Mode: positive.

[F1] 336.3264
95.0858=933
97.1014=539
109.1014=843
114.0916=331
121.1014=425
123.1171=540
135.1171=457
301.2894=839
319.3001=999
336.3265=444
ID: Tentatively the lipid FA 22:2 amide (C22H41NO, [M+H]+). Confidence 0.79. It comes off at 20.7 min.
Peak formulas, by exact mass: 95.0858 = C7H11+; 97.1014 = C7H13+; 109.1014 = C8H13+; 114.0916 = C6H12NO+; 121.1014 = C9H13+; 123.1171 = C9H15+; 135.1171 = C10H15+; 301.2894 = C22H37+ (loss of H2O + NH3); 319.3001 = C22H39O+ (loss of NH3); 336.3265 = C22H42NO+ precursor

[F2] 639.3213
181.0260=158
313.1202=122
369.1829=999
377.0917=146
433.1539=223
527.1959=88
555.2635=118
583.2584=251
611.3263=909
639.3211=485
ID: Precursor loses CO to 611.3263, C4H8 to 583.2584. Formula candidates: C33H53O8P2+ (100% of fragment height). The first would be C33H52O8P2 as [M+H]+. Assuming C33H53O8P2+: peaks explained: 611.3263 C32H53O7P2+, 583.2584 C29H45O8P2+, 555.2635 C28H45O7P2+, 527.1959 C25H37O8P2+, 433.1539 C19H31O7P2+, 377.0917 C15H23O7P2+, 369.1829 C19H30O5P+, 181.0260 C5H10O5P+. It comes off at 20.7 min.

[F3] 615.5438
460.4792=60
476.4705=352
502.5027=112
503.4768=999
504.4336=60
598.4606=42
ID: Likely inorganic or metal-containing ion. A better scan would help confirm this. Confidence 0.78. It comes off at 20.8 min.

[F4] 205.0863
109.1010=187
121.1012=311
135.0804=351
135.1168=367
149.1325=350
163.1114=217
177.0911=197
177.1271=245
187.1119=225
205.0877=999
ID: The ion is C12H13O3+. It comes off at 21.0 min.

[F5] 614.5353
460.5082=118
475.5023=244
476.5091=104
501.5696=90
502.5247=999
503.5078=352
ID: Likely inorganic or metal-containing ion. A better scan would help confirm this. Confidence 0.78. It comes off at 21.1 min.

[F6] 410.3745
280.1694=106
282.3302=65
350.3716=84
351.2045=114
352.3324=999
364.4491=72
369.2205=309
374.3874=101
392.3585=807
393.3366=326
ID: Best ion formula, uncertain: C24H48N3O2+. A better scan would help confirm this. It comes off at 21.1 min.

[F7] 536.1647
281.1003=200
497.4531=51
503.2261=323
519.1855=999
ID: Likely siloxane background ion. A better scan would help confirm this. Confidence 0.93. It comes off at 21.2 min.

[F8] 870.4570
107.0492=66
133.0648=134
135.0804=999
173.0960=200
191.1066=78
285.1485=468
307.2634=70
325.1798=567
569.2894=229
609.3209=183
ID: C54H64NO9+; most likely C54H60O9 as [M+NH4]+. No structure assigned. Confidence 0.82. It comes off at 21.2 min.
Peak formulas, by exact mass: 107.0492 = C7H7O+; 133.0648 = C9H9O+; 135.0804 = C9H11O+; 173.0960 = C12H13O+; 191.1066 = C12H15O2+; 285.1485 = C18H21O3+; 307.2634 = C20H35O2+; 325.1798 = C21H25O3+; 569.2894 = C36H41O6+; 609.3209 = C39H45O6+
Ranked candidates for C54H60O9 [M+NH4]+: CC1(C)c2ccc(cc2)OCC(O)COc2ccc(cc2)C(C)(C)c2ccc(cc2)OCC(O)COc2ccc(cc2)C(C)(C)c2ccc(cc2)OCC(O)COc2ccc1cc2, p=0.16; CC(C)(c1ccc(O)cc1)c1ccc(OCC(O)COc2ccc(C(C)(C)c3ccc(OCC(O)COc4ccc(C(C)(C)c5ccc(OCC6CO6)cc5)cc4)cc3)cc2)cc1 (in silico), p=0.06; C=C(C)c1ccccc1OCC(O)COc1ccc(C(C)(C)c2ccc(OCC(O)COc3ccc(C(C)(C)c4ccc(OCC(O)COc5ccccc5)cc4)cc3)cc2)cc1 (in silico), p=0.03; something else, p=0.75

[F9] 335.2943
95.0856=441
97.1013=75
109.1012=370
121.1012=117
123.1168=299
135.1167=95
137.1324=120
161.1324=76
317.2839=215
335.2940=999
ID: C22H39O2+; most likely C22H38O2 as [M+H]+. No structure assigned. Confidence 0.85. It comes off at 21.2 min.
Peak formulas, by exact mass: 95.0856 = C7H11+; 97.1013 = C7H13+; 109.1012 = C8H13+; 121.1012 = C9H13+; 123.1168 = C9H15+; 135.1167 = C10H15+; 137.1324 = C10H17+ (loss of C12H22O2); 161.1324 = C12H17+ (loss of C10H22O2); 317.2839 = C22H37O+ (loss of H2O); 335.2940 = C22H39O2+ precursor

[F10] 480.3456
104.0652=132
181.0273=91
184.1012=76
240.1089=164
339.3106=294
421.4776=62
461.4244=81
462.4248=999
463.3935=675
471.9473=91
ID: Best ion formula, uncertain: C24H51NO6P+. It comes off at 21.3 min.

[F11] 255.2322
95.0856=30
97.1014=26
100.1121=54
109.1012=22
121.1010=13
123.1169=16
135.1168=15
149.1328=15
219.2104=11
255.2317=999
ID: The ion is C16H31O2+. Confidence 1.00. It comes off at 21.4 min.
Peak formulas, by exact mass: 95.0856 = C7H11+ (loss of C9H20O2); 97.1014 = C7H13+ (loss of C9H18O2); 109.1012 = C8H13+ (loss of C8H18O2); 121.1010 = C9H13+ (loss of C7H18O2); 123.1169 = C9H15+ (loss of C7H16O2); 135.1168 = C10H15+ (loss of C6H16O2); 219.2104 = C16H27+ (loss of 2 H2O); 255.2317 = C16H31O2+ precursor

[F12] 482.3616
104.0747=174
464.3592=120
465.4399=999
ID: The ion is C24H53NO6P+. A better scan would help confirm this. Much of the strong signal is not assigned to this ion. It comes off at 21.5 min.

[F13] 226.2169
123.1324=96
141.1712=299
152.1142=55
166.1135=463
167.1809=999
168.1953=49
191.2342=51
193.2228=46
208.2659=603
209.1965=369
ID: Best ion formula, uncertain: C14H28NO+. Much of the strong signal is not assigned to this ion. It comes off at 21.5 min.

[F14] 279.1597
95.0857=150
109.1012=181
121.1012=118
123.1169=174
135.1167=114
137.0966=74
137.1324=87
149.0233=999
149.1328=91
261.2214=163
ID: C16H23O4+; most likely C16H22O4 as [M+H]+. No structure assigned. Confidence 0.96. It comes off at 21.6 min.
Peak formulas, by exact mass: 95.0857 = C7H11+ (loss of C9H12O4); 109.1012 = C8H13+ (loss of C8H10O4); 121.1012 = C9H13+ (loss of C7H10O4); 123.1169 = C9H15+ (loss of C7H8O4); 135.1167 = C10H15+ (loss of C6H8O4); 137.0966 = C9H13O+ (loss of C7H10O3); 137.1324 = C10H17+ (loss of C6H6O4); 149.0233 = C8H5O3+ (loss of C8H18O); 149.1328 = C11H17+ (loss of C5H6O4)
Ranked candidates for C16H22O4 [M+H]+: Dibutyl phthalate, CCCCOC(=O)c1ccccc1C(=O)OCCCC, p=0.20; Diisobutyl phthalate, CC(C)COC(=O)c1ccccc1C(=O)OCC(C)C, p=0.11; MEHP, CCCCC(CC)COC(=O)c1ccccc1C(=O)O, p=0.06; Octyl hydrogen phthalate, CCCCCCCCOC(=O)c1ccccc1C(=O)O, p=0.04; something else, p=0.59

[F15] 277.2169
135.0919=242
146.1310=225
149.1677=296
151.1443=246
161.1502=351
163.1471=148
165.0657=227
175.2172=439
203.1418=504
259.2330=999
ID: Best ion formula, uncertain: C18H29O2+. Much of the strong signal is not assigned to this ion. It comes off at 21.7 min.

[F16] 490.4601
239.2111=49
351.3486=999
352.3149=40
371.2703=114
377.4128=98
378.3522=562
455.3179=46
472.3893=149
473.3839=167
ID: C28H56N7+; most likely C28H55N7 as [M+H]+. No structure assigned. A better scan would help confirm this. Confidence 0.84. It comes off at 21.8 min.
Peak formulas, by exact mass: 351.3486 = C21H43N4+ (loss of C7H13N3)

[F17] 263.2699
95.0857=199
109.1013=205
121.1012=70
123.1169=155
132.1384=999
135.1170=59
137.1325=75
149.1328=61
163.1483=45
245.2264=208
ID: Best ion formula, uncertain: C14H35N2O2+. This spectrum alone may not be enough to confirm it. Confidence 0.53. It comes off at 21.9 min.
Peak formulas, by exact mass: 95.0857 = C7H11+ (loss of C7H24N2O2); 109.1013 = C8H13+ (loss of C6H22N2O2); 121.1012 = C9H13+ (loss of C5H22N2O2); 123.1169 = C9H15+ (loss of C5H20N2O2); 132.1384 = C7H18NO+ (loss of C7H17NO); 135.1170 = C10H15+ (loss of C4H20N2O2); 137.1325 = C10H17+ (loss of C4H18N2O2)

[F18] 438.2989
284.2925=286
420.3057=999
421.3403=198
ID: The ion is C21H45NO6P+. A better scan would help confirm this. Much of the strong signal is not assigned to this ion. It comes off at 21.9 min.

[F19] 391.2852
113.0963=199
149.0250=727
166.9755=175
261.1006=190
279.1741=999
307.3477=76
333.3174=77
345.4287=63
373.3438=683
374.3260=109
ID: Best ion formula, uncertain: C24H39O4+. Much of the strong signal is not assigned to this ion. It comes off at 21.9 min.

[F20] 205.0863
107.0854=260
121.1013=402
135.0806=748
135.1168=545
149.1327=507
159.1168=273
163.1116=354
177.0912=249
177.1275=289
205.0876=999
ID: The ion is C12H13O3+. It comes off at 22.0 min.

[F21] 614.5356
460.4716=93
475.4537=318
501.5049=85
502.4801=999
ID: Best ion formula, uncertain: C36H72NO6+. A better scan would help confirm this. Confidence 0.70. It comes off at 22.1 min.
Peak formulas, by exact mass: 501.5049 = C35H65O+ (loss of CH7NO5); 502.4801 = C30H64NO4+ (loss of C6H8O2)

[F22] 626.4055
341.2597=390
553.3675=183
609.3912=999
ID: The ion is C37H56NO7+. A better scan would help confirm this. Much of the strong signal is not assigned to this ion. It comes off at 22.1 min.

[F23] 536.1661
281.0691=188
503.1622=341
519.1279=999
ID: Likely siloxane background ion. A better scan would help confirm this. Confidence 0.93. It comes off at 22.2 min.

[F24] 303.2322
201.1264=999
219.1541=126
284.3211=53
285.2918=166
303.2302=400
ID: Best ion formula, uncertain: C20H31O2+. Confidence 0.81. It comes off at 22.3 min.
Peak formulas, by exact mass: 201.1264 = C14H17O+ (loss of C6H14O); 303.2302 = C20H31O2+ precursor

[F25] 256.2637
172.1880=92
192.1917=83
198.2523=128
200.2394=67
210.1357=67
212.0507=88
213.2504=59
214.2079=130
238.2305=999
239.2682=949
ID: The ion is C16H34NO+. It comes off at 22.6 min.

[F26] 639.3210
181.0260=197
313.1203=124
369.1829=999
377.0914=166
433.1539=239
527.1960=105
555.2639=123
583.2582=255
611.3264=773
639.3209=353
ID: Precursor loses CO to 611.3264, C4H8 to 583.2582. Formula candidates: C33H53O8P2+ (100% of fragment height). The first would be C33H52O8P2 as [M+H]+. Assuming C33H53O8P2+: fragments: 611.3264 C32H53O7P2+, 583.2582 C29H45O8P2+, 555.2639 C28H45O7P2+, 527.1960 C25H37O8P2+, 433.1539 C19H31O7P2+, 377.0914 C15H23O7P2+, 369.1829 C19H30O5P+, 181.0260 C5H10O5P+. It comes off at 22.6 min.

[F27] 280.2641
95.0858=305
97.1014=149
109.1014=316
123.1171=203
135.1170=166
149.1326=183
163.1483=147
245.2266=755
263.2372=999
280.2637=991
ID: Tentatively the lipid FA 18:2 amide (C18H33NO, [M+H]+). Confidence 0.51. It comes off at 22.6 min.
Peak formulas, by exact mass: 95.0858 = C7H11+ (loss of C11H23NO); 97.1014 = C7H13+ (loss of C11H21NO); 109.1014 = C8H13+ (loss of C10H21NO); 123.1171 = C9H15+ (loss of C9H19NO); 135.1170 = C10H15+ (loss of C8H19NO); 149.1326 = C11H17+ (loss of C7H17NO); 163.1483 = C12H19+ (loss of C6H15NO); 245.2266 = C18H29+ (loss of H2O + NH3); 263.2372 = C18H31O+ (loss of NH3); 280.2637 = C18H34NO+ precursor

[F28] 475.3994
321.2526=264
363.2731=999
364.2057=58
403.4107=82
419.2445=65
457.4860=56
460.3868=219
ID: Formula candidates: C28H51N4O2+ (54% of fragment height). It comes off at 22.8 min.

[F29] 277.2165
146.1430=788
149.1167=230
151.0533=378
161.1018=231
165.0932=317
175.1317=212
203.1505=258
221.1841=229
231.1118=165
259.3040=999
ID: The ion is C18H29O2+. A better scan would help confirm this. Much of the strong signal is not assigned to this ion. It comes off at 22.9 min.

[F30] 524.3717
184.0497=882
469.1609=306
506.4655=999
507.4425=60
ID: Best ion formula, uncertain: C26H55NO7P+. Much of the strong signal is not assigned to this ion. It comes off at 23.0 min.

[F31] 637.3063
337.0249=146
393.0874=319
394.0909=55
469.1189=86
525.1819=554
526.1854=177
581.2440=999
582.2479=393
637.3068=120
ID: Best ion formula, uncertain: C33H51O8P2+. Confidence 0.58. It comes off at 23.0 min.
Peak formulas, by exact mass: 393.0874 = C15H23O8P2+; 469.1189 = C21H27O8P2+ (loss of C12H24); 525.1819 = C25H35O8P2+ (loss of C8H16); 581.2440 = C29H43O8P2+ (loss of C4H8); 637.3068 = C33H51O8P2+ precursor
Ranked candidates for C33H50O8P2 [M+H]+: CC(C)(C)c1ccc(OP2(=O)OCC3(CO2)COP(=O)(Oc2ccc(C(C)(C)C)cc2C(C)(C)C)OC3)c(C(C)(C)C)c1, p=0.29; something else, p=0.71

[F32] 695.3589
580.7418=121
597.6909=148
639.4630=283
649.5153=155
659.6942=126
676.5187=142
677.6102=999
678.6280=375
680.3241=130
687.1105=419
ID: Best ion formula, uncertain: C35H57N2O8P2+. This ion alone may not settle the call. Much of the strong signal is not assigned to this ion. It comes off at 23.1 min.

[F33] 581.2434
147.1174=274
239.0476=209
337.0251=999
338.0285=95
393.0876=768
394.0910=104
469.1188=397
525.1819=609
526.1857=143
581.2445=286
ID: Precursor loses C4H8 to 525.1819. By mass alone: 147.1174 C11H15+. It comes off at 23.1 min.

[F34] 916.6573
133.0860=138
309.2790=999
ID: Likely CCCCCCCCC=CCCCCCCCC(=O)OCCOCCOCCOCCOCCOCCOCCOCCOCCOCCOCCOCCOCCOCCO or a close isomer (C46H90O16, [M+NH4]+). A better scan would help confirm this. Confidence 0.70. It comes off at 23.2 min.
Peak formulas, by exact mass: 133.0860 = C6H13O3+; 309.2790 = C20H37O2+
Ranked candidates for C46H90O16 [M+NH4]+: CCCCCCCCC=CCCCCCCCC(=O)OCCOCCOCCOCCOCCOCCOCCOCCOCCOCCOCCOCCOCCOCCO, p=0.70; something else, p=0.30

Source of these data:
Organism: Homo sapiens
Acquired on: LTQ Orbitrap Velos
Material: primary lung fibroblasts
Time: 12 h
Treatment: mock infection (control)
Method: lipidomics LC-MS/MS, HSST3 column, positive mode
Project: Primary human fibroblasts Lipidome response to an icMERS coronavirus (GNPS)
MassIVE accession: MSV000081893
